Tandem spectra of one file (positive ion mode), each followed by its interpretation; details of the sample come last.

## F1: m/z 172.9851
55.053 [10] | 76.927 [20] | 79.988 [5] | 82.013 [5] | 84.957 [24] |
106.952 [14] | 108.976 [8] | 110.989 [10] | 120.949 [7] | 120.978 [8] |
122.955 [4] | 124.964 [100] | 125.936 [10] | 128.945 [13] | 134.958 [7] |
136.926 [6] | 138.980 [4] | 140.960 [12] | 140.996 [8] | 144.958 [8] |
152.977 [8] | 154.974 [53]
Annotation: Reads as inorganic or metal-containing ion. Confidence 0.80. RT = 344 s

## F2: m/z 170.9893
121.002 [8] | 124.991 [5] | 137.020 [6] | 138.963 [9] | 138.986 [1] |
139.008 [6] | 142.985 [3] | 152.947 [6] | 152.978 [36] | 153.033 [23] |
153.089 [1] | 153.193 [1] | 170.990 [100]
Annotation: Reads as inorganic or metal-containing ion. This scan alone may not settle the call. Confidence 0.75. RT = 345 s

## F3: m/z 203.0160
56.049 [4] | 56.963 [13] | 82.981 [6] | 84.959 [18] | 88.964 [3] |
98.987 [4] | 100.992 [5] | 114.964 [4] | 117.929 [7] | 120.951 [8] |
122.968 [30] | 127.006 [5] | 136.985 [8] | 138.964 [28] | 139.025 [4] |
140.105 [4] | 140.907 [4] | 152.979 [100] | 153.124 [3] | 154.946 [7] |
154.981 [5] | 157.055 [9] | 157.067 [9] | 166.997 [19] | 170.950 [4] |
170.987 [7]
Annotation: C5H8NaO7+; most likely C5H8O7 as [M+Na]+. No structure assigned. This scan alone may not settle the call. Confidence 0.90. RT = 345 s.
Annotated peaks: 114.964 CNaO5+
Ranked candidates for C5H8O7 [M+Na]+: COC(O)(C(=O)O)C(O)C(=O)O (in silico) 0.11; COC(=O)C(O)C(O)(O)C(=O)O (in silico) 0.05; other 0.84

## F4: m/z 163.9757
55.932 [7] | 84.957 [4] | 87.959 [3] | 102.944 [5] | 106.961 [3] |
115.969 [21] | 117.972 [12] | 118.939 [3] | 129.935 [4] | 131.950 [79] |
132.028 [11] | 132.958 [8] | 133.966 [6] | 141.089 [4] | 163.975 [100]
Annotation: Reads as inorganic or metal-containing ion. Confidence 0.80. RT = 349 s

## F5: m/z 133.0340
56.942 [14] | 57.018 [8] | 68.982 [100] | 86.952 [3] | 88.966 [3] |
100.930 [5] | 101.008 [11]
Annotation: Probably not a sample metabolite as such: magnesium adduct ion, MgC3H9O4+. Confidence 0.74. RT = 353 s

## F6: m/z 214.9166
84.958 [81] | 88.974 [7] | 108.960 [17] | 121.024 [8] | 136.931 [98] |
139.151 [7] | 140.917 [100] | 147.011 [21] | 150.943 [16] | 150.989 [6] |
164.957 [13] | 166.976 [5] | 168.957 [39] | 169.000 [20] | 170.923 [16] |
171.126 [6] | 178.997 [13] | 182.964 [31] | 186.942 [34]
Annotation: Reads as inorganic or metal-containing ion. Confidence 0.80. RT = 353 s

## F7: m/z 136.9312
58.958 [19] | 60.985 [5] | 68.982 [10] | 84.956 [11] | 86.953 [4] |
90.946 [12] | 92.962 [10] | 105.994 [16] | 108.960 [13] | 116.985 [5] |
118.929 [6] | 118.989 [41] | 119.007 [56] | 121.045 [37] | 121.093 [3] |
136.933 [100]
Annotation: Reads as inorganic or metal-containing ion. This scan alone may not settle the call. Confidence 0.73. RT = 355 s

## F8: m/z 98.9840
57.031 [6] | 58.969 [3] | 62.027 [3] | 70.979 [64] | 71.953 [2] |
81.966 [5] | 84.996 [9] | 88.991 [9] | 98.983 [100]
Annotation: Reads as inorganic or metal-containing ion. Confidence 0.80. RT = 356 s

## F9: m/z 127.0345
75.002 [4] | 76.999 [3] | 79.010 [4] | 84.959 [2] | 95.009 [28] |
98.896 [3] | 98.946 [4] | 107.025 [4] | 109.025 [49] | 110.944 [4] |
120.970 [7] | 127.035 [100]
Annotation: Probably not a sample metabolite as such: magnesium adduct ion, MgC3H7N2O2+. This scan alone may not settle the call. Confidence 0.63. RT = 357 s

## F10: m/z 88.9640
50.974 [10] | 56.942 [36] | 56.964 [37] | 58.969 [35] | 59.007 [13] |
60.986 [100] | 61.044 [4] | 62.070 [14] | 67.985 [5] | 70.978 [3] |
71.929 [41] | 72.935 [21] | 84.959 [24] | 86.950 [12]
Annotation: Reads as inorganic or metal-containing ion. Confidence 0.80. RT = 357 s

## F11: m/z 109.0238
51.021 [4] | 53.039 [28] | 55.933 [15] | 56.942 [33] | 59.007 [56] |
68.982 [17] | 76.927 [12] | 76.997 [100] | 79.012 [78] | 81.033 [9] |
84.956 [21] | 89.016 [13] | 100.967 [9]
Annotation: Losses from the precursor: CH2O to 79.012, CH4O to 76.997. No formula scored well. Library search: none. RT = 357 s

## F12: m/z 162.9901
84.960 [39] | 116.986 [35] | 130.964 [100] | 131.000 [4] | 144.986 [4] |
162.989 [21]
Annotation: Reads as inorganic or metal-containing ion. Confidence 0.80. RT = 359 s

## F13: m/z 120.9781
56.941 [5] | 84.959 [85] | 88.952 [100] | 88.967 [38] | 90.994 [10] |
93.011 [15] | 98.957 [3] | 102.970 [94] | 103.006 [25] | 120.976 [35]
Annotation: Reads as inorganic or metal-containing ion. Confidence 0.80. RT = 364 s

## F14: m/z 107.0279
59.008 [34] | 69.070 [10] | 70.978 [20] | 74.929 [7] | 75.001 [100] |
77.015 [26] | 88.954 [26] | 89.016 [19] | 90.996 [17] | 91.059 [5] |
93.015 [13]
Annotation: Losses from the precursor: H2O to 89.016, CH4O to 75.001. No formula scored well. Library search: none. RT = 366 s

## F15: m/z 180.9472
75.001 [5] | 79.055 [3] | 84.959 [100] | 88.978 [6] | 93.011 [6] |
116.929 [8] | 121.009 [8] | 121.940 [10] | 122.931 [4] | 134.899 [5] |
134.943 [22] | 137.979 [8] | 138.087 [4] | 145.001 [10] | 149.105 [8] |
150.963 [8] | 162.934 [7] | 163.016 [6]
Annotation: Reads as inorganic or metal-containing ion. Confidence 0.80. RT = 368 s

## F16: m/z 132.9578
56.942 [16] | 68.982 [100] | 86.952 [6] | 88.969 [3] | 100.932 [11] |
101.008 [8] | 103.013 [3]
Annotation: Reads as inorganic or metal-containing ion. Confidence 0.80. RT = 370 s

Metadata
Acquired on: 6545 Q-TOF LC/MS
Run type: blank
Project: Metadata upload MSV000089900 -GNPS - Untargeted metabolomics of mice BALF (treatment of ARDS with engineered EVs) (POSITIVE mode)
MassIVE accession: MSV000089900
